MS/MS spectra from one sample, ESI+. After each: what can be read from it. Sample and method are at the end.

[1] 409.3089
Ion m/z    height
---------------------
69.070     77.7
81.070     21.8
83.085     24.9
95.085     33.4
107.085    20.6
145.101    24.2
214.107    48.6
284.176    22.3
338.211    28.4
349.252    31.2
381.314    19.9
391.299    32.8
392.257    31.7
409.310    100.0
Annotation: Ion formula C28H41O2+; adduct and structure open. This scan alone may not settle the call. Estimated probability 0.98. tR 432 s.
Peak assignments: 409.310: C28H41O2+ precursor; 391.299: C28H39O+; 381.314: C27H41O+; 349.252: C25H33O+; 284.176: C19H24O2+•; 145.101: C11H13+; 107.085: C8H11+; 95.085: C7H11+; 83.085: C6H11+; 81.070: C6H9+; 69.070: C5H9+

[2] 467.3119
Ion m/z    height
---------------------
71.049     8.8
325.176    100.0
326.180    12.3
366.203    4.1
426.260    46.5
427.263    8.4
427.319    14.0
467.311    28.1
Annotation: Best ion formula, uncertain: C28H44NaO4+. Estimated probability 0.64. tR 432 s.
Peak assignments: 467.311: C28H44NaO4+ precursor; 427.319: C28H43O3+; 325.176: C19H26NaO3+; 71.049: C4H7O+

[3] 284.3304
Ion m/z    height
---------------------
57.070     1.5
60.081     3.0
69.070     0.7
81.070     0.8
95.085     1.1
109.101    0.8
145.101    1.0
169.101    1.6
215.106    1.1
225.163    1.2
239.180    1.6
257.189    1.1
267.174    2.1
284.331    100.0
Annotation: Ion formula C19H42N+; adduct and structure open. tR 432 s.

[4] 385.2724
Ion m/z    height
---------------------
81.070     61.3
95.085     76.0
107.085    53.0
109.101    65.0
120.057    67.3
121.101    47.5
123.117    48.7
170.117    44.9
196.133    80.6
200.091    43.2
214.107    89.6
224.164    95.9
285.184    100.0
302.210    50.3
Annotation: Ion formula C25H37O3+; adduct and structure open. This scan alone may not settle the call. Estimated probability 0.92. tR 432 s.
Peak assignments: 285.184: C19H25O2+; 123.117: C9H15+; 121.101: C9H13+; 120.057: C8H8O+•; 109.101: C8H13+; 107.085: C8H11+; 95.085: C7H11+; 81.070: C6H9+

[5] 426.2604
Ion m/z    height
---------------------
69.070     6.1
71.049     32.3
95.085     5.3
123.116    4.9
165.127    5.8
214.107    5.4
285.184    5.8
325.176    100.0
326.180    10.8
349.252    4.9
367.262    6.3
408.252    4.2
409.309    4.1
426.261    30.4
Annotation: Ranked ion formulas (unconfirmed): C19H41NO7P+ (74% of fragment height). If right, neutral C19H40NO7P, [M+H]+. If C19H41NO7P+: assigned ions: 325.176 C14H30O6P+, 214.107 C10H16NO4+, 165.127 C11H17O+, 123.116 C9H15+, 95.085 C7H11+, 71.049 C4H7O+, 69.070 C5H9+. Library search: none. tR 433 s.

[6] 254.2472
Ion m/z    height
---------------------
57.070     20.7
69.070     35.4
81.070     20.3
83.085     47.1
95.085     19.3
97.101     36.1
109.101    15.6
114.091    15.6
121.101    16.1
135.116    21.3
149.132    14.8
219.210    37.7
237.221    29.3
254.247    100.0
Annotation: Ion C16H32NO+, likely [M+H]+ of C16H31NO; structure open. Estimated probability 0.75. tR 433 s.
Peak assignments: 254.247: C16H32NO+ precursor; 237.221: C16H29O+; 219.210: C16H27+; 135.116: C10H15+; 121.101: C9H13+; 114.091: C6H12NO+; 109.101: C8H13+; 97.101: C7H13+; 95.085: C7H11+; 83.085: C6H11+; 81.070: C6H9+; 69.070: C5H9+; 57.070: C4H9+

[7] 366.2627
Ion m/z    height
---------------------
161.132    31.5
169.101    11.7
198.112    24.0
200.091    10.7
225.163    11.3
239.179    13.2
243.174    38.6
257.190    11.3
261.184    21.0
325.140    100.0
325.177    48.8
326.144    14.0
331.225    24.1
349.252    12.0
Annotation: Best ion formula, uncertain: C21H36NO4+. This ion alone may not settle the call. Much of the strong signal is not assigned to this ion. tR 433 s.

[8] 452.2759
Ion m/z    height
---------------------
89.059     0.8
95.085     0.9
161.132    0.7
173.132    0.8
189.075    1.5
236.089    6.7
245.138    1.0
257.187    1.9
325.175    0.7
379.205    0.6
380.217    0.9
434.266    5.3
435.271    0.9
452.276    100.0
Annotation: Likely Antibiotic PF 1052, CCC(C)C1C(=O)C(=C(O)C2C3C(C)CC(C)CC3C=CC2C2(C)OC2C)C(=O)N1C or a close isomer (C26H39NO4, [M+Na]+). Estimated probability 0.76. tR 434 s.
Peak assignments: 452.276: C26H39NNaO4+ precursor; 434.266: C26H37NNaO3+; 257.187: C16H26NaO+; 245.138: C13H20NNaO2+•; 236.089: C10H15NNaO4+; 189.075: C9H12NNaO2+•; 173.132: C13H17+; 161.132: C12H17+; 95.085: C7H11+
Possible structures for C26H39NO4 [M+Na]+ (probability): 39% Antibiotic PF 1052, CCC(C)C1C(=O)C(=C(O)C2C3C(C)CC(C)CC3C=CC2C2(C)OC2C)C(=O)N1C; 4% C=C(C(C)O)C1C=CC2CC(C)CC(C)C2C1C(O)=C1C(=O)C(C(C)CC)N(C)C1=O; 3% Myceliothermophin F, CC=C(C)C1C(C)=CC2(C)CC(C)(O)CCC2C1C(=O)C1=CC(O)(CC(C)C)NC1=O; 54% something else

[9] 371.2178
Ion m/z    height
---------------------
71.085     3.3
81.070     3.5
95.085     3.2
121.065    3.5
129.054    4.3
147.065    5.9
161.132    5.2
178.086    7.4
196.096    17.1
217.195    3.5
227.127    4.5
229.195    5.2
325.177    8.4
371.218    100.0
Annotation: Best ion formula, uncertain: C21H32NaO4+. This scan alone may not settle the call. Estimated probability 0.73. tR 434 s.
Peak assignments: 371.218: C21H32NaO4+ precursor; 325.177: C19H26NaO3+; 229.195: C17H25+; 227.127: C12H19O4+; 217.195: C16H25+; 161.132: C12H17+; 147.065: C6H11O4+; 129.054: C6H9O3+; 121.065: C8H9O+; 95.085: C7H11+; 81.070: C6H9+; 71.085: C5H11+

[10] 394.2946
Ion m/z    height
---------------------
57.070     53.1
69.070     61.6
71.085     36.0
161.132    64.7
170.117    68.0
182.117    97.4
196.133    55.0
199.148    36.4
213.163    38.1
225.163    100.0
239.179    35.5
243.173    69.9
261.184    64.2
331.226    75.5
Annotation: Ion formula C23H40NO4+; adduct and structure open. This scan alone may not settle the call. Estimated probability 0.94. tR 434 s.
Peak assignments: 331.226: C21H31O3+; 261.184: C17H25O2+; 213.163: C16H21+; 199.148: C15H19+; 196.133: C11H18NO2+; 182.117: C10H16NO2+; 170.117: C9H16NO2+; 161.132: C12H17+; 71.085: C5H11+; 69.070: C5H9+; 57.070: C4H9+

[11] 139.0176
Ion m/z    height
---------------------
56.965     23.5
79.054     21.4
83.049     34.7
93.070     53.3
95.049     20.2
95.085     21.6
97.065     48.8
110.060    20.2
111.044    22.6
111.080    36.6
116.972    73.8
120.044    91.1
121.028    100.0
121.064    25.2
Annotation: Formula: undetermined. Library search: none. tR 434 s.

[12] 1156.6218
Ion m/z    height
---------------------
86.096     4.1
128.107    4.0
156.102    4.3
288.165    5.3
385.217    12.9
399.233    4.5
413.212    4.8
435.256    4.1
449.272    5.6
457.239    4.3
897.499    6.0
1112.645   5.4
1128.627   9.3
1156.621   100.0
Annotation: Losses from the precursor: CO to 1128.627. Low-mass fragments fit 156.102 C8H14NO2+, 128.107 C7H14NO+, 86.096 C5H12N+. Formula: undetermined. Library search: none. tR 435 s.

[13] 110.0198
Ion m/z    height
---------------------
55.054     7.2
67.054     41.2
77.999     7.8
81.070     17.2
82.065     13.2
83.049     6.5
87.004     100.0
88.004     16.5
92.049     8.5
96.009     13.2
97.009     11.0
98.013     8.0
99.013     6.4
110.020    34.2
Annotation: Probably not a sample metabolite as such: magnesium adduct ion, MgC2H4N3O+. This scan alone may not settle the call. Estimated probability 0.89. tR 435 s.

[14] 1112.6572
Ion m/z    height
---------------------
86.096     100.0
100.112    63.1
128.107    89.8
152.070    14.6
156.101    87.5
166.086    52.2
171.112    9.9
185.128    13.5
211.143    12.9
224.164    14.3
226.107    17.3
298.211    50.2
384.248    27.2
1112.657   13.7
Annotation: [M+H]+ of C56H89N9O14; a weak lead is CCC(C)C1C(=O)N(C)C(C(C)CC)C(=O)NCC(=O)N(C)C(C(C)C)C(=O)NC(Cc2ccc(O)cc2)C(=O)OC(C)C(=O)N2CCCCC2C(=O)N(C)C(C(C)C)C(=O)NC(C(C)C)C(=O)N(C)C(CC(=O)O)C(=O)N1C or something close to it. Likely class: Peptidomimetics. Estimated probability 0.52. tR 436 s.
Peak assignments: 1112.657: C56H90N9O14+ precursor; 384.248: C19H34N3O5+; 298.211: C15H28N3O3+; 226.107: C11H16NO4+; 224.164: C13H22NO2+; 211.143: C11H19N2O2+; 185.128: C9H17N2O2+; 171.112: C8H15N2O2+; 166.086: C9H12NO2+; 156.101: C8H14NO2+; 152.070: C8H10NO2+; 128.107: C7H14NO+; 100.112: C6H14N+; 86.096: C5H12N+

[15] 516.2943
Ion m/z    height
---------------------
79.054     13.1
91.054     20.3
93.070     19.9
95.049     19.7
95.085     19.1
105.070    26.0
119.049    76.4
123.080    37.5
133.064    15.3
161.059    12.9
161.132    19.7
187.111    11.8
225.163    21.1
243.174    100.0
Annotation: Best ion formula, uncertain: C29H42NO7+. Estimated probability 0.81. tR 436 s.
Peak assignments: 243.174: C17H23O+; 225.163: C17H21+; 187.111: C13H15O+; 161.132: C12H17+; 161.059: C10H9O2+; 133.064: C9H9O+; 123.080: C8H11O+; 119.049: C8H7O+; 105.070: C8H9+; 95.085: C7H11+; 95.049: C6H7O+; 93.070: C7H9+; 91.054: C7H7+; 79.054: C6H7+

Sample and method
Sample origin: Alternaria
Instrument: Q Exactive
Study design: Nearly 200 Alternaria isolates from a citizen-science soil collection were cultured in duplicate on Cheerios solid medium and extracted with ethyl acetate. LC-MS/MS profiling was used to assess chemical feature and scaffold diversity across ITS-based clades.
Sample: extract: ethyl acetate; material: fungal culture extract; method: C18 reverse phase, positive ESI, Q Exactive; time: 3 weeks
Title: Chemical and Genetic Fungal Diversity
